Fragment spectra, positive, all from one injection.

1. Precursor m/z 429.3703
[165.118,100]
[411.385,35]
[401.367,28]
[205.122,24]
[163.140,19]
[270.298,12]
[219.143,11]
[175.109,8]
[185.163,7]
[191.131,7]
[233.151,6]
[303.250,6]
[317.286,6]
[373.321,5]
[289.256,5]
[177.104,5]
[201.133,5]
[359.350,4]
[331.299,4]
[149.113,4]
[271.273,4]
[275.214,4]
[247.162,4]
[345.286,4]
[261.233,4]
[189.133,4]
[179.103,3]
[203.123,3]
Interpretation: Fragments: 331.299 C23H39O+, 205.122 C13H17O2+. Tentative composition C29H49O2+. Some main peaks are unassigned, so the spectrum may be mixed. RT 1951 s.

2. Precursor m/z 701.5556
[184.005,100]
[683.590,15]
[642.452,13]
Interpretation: Ion C39H78N2O6P+, likely [M+H]+ of C39H77N2O6P; structure open. Likely class: Sphingolipids. A better scan would help confirm this. RT 1952 s.

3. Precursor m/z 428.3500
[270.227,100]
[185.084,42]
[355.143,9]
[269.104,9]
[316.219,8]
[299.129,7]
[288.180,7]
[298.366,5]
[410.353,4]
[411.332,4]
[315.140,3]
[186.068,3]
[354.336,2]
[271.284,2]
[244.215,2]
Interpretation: Tentative composition C28H46NO2+. A better scan would help confirm this. RT 1953 s.

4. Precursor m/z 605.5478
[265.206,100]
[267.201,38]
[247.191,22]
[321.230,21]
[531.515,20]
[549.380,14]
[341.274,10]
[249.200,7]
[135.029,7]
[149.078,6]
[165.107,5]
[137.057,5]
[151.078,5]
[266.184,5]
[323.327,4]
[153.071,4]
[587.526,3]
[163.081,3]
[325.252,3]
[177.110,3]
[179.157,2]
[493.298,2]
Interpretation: The ion is C39H73O4+. A better scan would help confirm this. RT 1974 s.

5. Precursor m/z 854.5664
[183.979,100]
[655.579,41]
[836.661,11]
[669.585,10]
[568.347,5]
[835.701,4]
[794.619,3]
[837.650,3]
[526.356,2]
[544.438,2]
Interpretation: Tentatively the lipid PC 42:10 (C50H80NO8P, [M+H]+). A better scan would help confirm this. RT 1975 s.

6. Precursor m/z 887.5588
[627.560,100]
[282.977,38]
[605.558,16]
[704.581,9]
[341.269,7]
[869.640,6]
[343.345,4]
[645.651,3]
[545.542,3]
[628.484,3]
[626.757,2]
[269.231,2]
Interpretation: Likely the lipid PI 38:4 (C47H83O13P, [M+H]+). A better scan would help confirm this. RT 1980 s.

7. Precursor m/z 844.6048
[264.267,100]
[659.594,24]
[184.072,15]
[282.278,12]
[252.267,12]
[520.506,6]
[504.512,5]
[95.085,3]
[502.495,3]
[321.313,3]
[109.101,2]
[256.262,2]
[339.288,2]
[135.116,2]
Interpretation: Tentative composition C46H87NO10P+. A better scan would help confirm this. RT 1999 s.

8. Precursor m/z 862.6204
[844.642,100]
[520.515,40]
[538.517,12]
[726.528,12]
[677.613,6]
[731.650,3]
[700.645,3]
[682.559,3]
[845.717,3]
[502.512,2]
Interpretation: Mass differences fit C12H20O10 to 538.517. Tentative composition C46H88NO13+. A better scan would help confirm this. Some main peaks are unassigned, so the spectrum may be mixed. RT 2001 s.

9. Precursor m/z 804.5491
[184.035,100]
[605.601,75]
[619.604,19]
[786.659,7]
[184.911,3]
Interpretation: Ion C46H79NO8P+, likely [M+H]+ of C46H78NO8P; structure open. Likely class: Glycerophospholipids. RT 2006 s.

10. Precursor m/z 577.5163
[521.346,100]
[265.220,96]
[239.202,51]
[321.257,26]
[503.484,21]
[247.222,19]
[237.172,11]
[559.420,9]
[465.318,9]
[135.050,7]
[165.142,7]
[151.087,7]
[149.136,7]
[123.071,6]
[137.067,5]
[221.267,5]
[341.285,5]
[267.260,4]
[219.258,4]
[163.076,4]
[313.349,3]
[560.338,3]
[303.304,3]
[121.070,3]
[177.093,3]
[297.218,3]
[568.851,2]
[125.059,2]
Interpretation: Tentative composition C37H69O4+. RT 2008 s.

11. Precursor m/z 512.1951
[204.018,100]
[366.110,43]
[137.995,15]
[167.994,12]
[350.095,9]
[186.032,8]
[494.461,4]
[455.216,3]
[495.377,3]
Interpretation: The ion is C20H34NO14+. A better scan would help confirm this. Some main peaks are unassigned, so the spectrum may be mixed. RT 2011 s.

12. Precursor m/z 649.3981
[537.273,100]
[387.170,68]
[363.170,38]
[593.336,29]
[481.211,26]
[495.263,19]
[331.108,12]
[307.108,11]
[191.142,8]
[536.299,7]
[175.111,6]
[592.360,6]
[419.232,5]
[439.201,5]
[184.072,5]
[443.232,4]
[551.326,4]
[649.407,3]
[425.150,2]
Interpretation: Mass differences fit C4H8 to 593.336. Tentative formulas, best first: C40H58O5P+ 0.24; C30H57N4O11+ 0.14. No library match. RT 2023 s.

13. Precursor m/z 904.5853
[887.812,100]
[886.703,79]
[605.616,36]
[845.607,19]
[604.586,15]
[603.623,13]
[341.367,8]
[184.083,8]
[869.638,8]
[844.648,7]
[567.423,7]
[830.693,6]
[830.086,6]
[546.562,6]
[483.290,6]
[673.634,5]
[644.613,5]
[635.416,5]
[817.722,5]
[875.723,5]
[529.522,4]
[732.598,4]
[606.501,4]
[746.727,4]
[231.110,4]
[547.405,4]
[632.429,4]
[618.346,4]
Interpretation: Tentative composition C47H87NO13P+. A better scan would help confirm this. Some main peaks are unassigned, so the spectrum may be mixed. RT 2035 s.

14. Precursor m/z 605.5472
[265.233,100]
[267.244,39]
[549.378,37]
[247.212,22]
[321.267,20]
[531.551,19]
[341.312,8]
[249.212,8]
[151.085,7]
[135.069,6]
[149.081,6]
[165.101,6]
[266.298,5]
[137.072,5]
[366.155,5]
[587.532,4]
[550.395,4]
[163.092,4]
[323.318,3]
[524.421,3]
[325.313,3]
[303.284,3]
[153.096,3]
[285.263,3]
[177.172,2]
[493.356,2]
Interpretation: The ion is C39H73O4+. A better scan would help confirm this. RT 2039 s.

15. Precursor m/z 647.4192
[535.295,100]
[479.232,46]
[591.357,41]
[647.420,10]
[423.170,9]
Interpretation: Mass differences fit C4H8 to 591.357. Tentative formulas, best first: C41H60O4P+ 0.37; C30H63O14+ 0.11. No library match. RT 2039 s.

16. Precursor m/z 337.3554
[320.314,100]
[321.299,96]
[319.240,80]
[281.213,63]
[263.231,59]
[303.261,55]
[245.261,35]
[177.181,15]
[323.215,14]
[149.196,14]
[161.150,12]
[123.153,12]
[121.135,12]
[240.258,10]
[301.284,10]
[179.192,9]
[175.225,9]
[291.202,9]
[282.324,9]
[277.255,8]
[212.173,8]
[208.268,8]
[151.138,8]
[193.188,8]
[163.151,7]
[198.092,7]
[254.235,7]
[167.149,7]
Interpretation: Tentative composition C22H45N2+. A better scan would help confirm this. Some main peaks are unassigned, so the spectrum may be mixed. RT 2045 s.

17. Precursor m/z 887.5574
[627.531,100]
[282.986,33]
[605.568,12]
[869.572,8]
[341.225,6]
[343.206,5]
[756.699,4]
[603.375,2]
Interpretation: Assigned ions: 627.531 C41H71O4+, 343.206 C25H27O+, 341.225 C26H29+. Tentatively the lipid PI 38:4 (C47H83O13P, [M+H]+). RT 2046 s.

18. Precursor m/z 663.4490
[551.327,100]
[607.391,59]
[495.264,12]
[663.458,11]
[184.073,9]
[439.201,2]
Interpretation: Fragment formulas: 607.391 C38H56O4P+, 551.327 C34H48O4P+, 495.264 C30H40O4P+. Likely Tris(2,4-di-tert-butylphenyl)phosphate, CC(C)(C)c1ccc(OP(=O)(Oc2ccc(C(C)(C)C)cc2C(C)(C)C)Oc2ccc(C(C)(C)C)cc2C(C)(C)C)c(C(C)(C)C)c1 or a close isomer (C42H63O4P, [M+H]+). Likely class: Organic phosphoric acids and derivatives. RT 2052 s.
Ranked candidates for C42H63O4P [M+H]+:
- Tris(2,4-di-tert-butylphenyl)phosphate, CC(C)(C)c1ccc(OP(=O)(Oc2ccc(C(C)(C)C)cc2C(C)(C)C)Oc2ccc(C(C)(C)C)cc2C(C)(C)C)c(C(C)(C)C)c1 (0.38)
- other (0.62)

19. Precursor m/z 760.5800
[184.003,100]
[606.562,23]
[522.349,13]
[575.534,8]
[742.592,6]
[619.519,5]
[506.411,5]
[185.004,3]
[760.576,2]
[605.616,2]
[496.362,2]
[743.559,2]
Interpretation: Tentative composition C42H83NO8P+. A better scan would help confirm this. RT 2056 s.

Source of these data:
Source: Homo sapiens
Acquired on: LTQ Orbitrap Velos
Preparation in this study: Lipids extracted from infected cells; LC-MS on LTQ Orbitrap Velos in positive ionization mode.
This injection: dose: MOI 5; strain: 2B4; material: cells; method: lipidomics, positive ionization, LTQ Orbitrap Velos; treatment: icSARS-CoV infection; time: 48 h post-infection
Dataset: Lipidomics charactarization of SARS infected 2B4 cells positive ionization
